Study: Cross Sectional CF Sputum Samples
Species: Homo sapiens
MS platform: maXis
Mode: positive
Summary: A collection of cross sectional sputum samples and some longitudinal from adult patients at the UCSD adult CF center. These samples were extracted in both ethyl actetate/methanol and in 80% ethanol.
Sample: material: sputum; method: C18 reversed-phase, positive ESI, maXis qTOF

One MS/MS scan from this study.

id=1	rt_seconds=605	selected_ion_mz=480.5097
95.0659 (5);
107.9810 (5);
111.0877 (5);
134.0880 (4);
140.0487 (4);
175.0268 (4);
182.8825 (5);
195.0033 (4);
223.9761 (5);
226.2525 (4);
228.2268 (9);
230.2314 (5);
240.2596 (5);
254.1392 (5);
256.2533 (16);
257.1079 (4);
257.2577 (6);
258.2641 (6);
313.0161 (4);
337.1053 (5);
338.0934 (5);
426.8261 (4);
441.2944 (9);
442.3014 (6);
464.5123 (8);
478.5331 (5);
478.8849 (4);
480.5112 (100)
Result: Ion formula probably C32H66NO+. This scan alone may not settle the call.
